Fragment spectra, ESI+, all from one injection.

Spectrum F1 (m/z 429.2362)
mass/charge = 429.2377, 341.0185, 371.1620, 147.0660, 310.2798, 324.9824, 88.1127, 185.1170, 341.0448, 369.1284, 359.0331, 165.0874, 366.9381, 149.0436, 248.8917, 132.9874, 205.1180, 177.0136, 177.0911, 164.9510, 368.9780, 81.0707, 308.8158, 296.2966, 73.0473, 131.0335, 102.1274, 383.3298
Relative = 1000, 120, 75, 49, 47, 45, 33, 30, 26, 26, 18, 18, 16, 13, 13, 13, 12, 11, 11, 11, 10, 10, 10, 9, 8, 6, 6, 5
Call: Reads as siloxane background ion. Retention 10.0 min.

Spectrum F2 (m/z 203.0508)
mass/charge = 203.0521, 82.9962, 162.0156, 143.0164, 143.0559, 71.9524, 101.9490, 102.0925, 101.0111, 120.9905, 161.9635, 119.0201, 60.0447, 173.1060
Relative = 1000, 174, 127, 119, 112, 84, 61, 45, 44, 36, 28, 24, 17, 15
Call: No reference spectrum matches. No formula scored well. Low-mass fragments fit 60.0447 C2H6NO+. Retention 10.6 min.

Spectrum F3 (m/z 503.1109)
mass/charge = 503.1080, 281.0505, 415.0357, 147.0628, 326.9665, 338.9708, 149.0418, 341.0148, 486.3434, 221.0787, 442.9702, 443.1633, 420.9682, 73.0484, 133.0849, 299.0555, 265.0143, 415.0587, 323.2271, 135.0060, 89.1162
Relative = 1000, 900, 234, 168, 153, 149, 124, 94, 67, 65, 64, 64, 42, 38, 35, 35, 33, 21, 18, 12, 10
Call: Reads as siloxane background ion. Retention 10.6 min.

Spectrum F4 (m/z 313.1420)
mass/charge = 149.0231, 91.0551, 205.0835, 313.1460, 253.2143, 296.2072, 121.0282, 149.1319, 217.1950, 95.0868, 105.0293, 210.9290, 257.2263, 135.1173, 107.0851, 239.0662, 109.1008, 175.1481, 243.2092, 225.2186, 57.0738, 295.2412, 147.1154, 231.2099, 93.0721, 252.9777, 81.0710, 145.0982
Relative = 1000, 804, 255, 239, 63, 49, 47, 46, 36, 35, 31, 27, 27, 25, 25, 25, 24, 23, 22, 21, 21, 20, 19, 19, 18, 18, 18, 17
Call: The ion is C19H21O4+. This scan alone may not settle the call. Retention 11.1 min.

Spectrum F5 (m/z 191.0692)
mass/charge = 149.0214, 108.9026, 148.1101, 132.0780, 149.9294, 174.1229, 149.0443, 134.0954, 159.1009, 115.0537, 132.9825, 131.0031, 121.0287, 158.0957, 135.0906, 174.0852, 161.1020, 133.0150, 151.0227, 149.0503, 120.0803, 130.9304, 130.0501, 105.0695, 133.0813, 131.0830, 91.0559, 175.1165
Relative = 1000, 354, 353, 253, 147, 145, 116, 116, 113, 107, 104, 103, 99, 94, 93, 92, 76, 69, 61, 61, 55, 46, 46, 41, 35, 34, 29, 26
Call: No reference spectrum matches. No formula scored well. Losses from the precursor: C3H6 to 149.0214. Low-mass fragments fit 115.0537 C9H7+. Retention 11.3 min.

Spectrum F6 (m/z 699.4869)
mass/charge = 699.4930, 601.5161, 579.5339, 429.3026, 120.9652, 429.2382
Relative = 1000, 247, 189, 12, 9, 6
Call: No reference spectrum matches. Formula candidates: C39H73O6P2+ (92% of fragment height). Retention 11.9 min.

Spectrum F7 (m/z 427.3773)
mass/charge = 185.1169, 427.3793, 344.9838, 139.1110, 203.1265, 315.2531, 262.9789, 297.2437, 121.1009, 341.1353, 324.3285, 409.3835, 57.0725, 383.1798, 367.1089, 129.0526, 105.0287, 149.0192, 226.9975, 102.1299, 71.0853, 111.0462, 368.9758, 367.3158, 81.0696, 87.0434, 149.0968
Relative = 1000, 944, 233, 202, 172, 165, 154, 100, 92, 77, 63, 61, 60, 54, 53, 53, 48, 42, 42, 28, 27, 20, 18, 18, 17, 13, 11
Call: Ion C26H51O4+, likely [M+H]+ of C26H50O4; structure open. Likely class: Fatty Acyls. Retention 11.9 min.
Assigned peaks: 121.1009 = C9H13+; 139.1110 = C9H15O+; 185.1169 = C10H17O3+; 203.1265 = C10H19O4+; 315.2531 = C18H35O4+; 427.3793 = C26H51O4+ (precursor)
Candidates for C26H50O4 [M+H]+, with the chance of each: Dioctyl sebacate, CCCCCCCCOC(=O)CCCCCCCCC(=O)OCCCCCCCC (0.30); bis (2ethylhexyl) sebacate, CCCCC(CC)COC(=O)CCCCCCCCC(=O)OCC(CC)CCCC (0.16); other (0.54)

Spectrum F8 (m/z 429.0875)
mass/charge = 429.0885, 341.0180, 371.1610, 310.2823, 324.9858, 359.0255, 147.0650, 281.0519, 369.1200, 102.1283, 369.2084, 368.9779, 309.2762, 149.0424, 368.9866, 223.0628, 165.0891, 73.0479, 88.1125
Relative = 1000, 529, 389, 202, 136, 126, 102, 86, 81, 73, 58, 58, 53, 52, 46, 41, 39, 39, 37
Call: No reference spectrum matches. No formula scored well. Low-mass fragments fit 102.1283 C6H16N+, 88.1125 C5H14N+. Retention 12.1 min.

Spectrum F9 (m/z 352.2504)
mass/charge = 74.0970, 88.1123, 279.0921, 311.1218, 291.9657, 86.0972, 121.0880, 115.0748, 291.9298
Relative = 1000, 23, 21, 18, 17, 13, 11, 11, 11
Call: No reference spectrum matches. Formula candidates: C17H38NO4S+ (68% of fragment height). Low-mass fragments fit 74.0970 C4H12N+. Retention 12.3 min.

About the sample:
Run type: standard
Method: QTOF positive mode
Material: lipid standards
Title: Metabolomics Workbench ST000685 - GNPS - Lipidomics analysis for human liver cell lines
Keywords: Metabolomics Workbench, ST000685, MS analysis
